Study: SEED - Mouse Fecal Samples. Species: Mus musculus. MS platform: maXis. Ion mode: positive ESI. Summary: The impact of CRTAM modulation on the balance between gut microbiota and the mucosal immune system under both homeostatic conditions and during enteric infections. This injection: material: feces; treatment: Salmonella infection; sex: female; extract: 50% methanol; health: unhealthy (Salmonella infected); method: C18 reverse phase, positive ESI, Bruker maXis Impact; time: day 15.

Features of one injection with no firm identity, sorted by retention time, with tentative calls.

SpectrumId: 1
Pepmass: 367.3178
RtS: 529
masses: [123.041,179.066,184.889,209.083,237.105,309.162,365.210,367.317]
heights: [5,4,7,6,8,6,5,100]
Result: Tentative composition C21H44NaO3+.

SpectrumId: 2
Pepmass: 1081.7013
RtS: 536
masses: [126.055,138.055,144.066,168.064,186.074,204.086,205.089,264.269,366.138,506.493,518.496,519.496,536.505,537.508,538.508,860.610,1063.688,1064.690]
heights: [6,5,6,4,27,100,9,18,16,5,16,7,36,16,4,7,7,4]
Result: Ion C54H101N2O19+, likely [M+H]+ of C54H100N2O19; structure open. Class: Sphingolipids.
Chance of each structure for C54H100N2O19 [M+H]+: 9% CCCCCCCCCCCCCC=CC(O)C(COC1OC(CO)C(OC2OC(CO)C(OC3OC(CO)C(O)C(O)C3NC(C)=O)C(O)C2O)C(O)C1O)NC(=O)C(O)CCCCCCCCCCCCCC (in silico); 5% GA2 t18:0/16:1, CCCCCCC=CCCCCCCCC(=O)NC(COC1OC(CO)C(OC2OC(CO)C(OC3OC(CO)C(O)C(O)C3NC(C)=O)C(O)C2O)C(O)C1O)C(O)C(O)CCCCCCCCCCCCCC; 86% something else
Assigned peaks: 1063.688: C54H99N2O18+ (loss of H2O); 506.493: C33H64NO2+; 366.138: C14H24NO10+; 264.269: C18H34N+; 204.086: C8H14NO5+; 186.074: C8H12NO4+; 168.064: C8H10NO3+; 144.066: C6H10NO3+; 138.055: C7H8NO2+; 126.055: C6H8NO2+

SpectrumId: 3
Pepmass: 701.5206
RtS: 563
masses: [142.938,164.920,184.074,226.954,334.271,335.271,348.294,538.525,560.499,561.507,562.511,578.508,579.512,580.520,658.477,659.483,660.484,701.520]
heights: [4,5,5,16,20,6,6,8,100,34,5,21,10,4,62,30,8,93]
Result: Ion C36H75N2NaO7P+, likely [M+Na]+ of C36H75N2O7P; structure open. Class: Organic phosphoric acids and derivatives.
Assigned peaks: 701.520: precursor; 658.477: C34H70NNaO7P+ (loss of C2H5N); 578.508: C34H69NNaO4+; 560.499: C34H67NNaO3+

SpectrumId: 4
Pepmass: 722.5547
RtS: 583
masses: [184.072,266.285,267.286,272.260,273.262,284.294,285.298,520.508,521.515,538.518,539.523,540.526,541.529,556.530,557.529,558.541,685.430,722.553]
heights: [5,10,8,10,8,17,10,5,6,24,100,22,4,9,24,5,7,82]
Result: Tentative composition C42H76NO8+.
Assigned peaks: 722.553: precursor; 558.541: C34H72NO4+; 557.529: C38H69O2+; 538.518: C34H68NO3+; 520.508: C34H66NO2+; 284.294: C18H38NO+

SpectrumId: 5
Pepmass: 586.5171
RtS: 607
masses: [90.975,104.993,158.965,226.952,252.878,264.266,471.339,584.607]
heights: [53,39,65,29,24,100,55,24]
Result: A weak lead: Cer 38:5;O2, C38H67NO3, [M+H]+. Some main peaks are unassigned, so the spectrum may be mixed.

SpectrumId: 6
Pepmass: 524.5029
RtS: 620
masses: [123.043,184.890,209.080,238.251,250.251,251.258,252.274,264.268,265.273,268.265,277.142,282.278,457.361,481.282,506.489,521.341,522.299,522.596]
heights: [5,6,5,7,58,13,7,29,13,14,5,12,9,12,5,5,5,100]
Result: Ion formula C33H66NO3+; adduct and structure open.

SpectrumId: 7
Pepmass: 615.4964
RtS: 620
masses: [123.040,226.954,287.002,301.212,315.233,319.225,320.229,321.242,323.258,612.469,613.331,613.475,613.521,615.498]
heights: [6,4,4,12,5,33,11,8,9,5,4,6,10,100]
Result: Tentative composition C39H67O5+.

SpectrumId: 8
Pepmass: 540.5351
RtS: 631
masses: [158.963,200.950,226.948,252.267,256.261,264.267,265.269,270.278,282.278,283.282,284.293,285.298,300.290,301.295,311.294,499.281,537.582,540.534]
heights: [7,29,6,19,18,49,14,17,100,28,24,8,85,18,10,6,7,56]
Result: Ion C34H70NO3+, likely [M+H]+ of C34H69NO3; structure open.
Assigned peaks: 540.534: precursor; 311.294: C20H39O2+; 300.290: C18H38NO2+; 284.293: C18H38NO+; 282.278: C18H36NO+; 270.278: C17H36NO+; 264.267: C18H34N+; 252.267: C17H34N+

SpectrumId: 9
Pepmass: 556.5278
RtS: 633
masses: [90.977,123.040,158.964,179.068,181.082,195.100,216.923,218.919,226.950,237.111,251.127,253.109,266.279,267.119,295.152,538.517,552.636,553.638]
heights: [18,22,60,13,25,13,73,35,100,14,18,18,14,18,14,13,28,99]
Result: Tentative composition C34H70NO4+. This scan alone may not settle the call. Some main peaks are unassigned, so the spectrum may be mixed.

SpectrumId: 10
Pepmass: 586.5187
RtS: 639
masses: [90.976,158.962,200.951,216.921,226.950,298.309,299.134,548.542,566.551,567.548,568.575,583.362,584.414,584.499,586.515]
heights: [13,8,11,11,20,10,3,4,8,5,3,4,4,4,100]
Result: Reads as inorganic or metal-containing ion.

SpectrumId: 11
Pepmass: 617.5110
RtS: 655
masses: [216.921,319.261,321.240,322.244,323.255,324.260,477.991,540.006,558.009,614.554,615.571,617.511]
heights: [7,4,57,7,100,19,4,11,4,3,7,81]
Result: Tentative composition C37H70NaO5+. This scan alone may not settle the call.
Assigned peaks: 617.511: precursor; 323.255: C18H36NaO3+; 321.240: C18H34NaO3+

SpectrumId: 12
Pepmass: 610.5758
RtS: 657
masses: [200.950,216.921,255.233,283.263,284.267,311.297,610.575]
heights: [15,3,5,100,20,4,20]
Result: Ranked ion formulas (unconfirmed): C38H76NO4+, score 0.23.

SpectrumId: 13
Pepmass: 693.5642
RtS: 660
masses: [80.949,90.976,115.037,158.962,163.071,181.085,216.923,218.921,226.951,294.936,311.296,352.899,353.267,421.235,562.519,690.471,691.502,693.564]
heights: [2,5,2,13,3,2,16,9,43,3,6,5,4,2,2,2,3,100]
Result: Reads as inorganic or metal-containing ion.

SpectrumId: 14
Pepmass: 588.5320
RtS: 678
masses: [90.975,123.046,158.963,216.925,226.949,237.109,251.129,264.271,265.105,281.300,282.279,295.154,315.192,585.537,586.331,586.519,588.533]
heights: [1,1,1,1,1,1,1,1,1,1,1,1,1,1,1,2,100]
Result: Tentative composition C38H70NO3+. This scan alone may not settle the call.

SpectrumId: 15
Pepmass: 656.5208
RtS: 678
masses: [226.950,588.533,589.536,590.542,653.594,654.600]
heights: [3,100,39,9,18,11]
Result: Reads as inorganic or metal-containing ion.

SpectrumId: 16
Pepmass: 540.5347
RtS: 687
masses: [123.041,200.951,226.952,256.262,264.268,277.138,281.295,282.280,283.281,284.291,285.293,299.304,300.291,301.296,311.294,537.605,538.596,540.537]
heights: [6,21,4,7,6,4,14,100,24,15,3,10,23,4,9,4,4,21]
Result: Tentative composition C34H70NO3+.
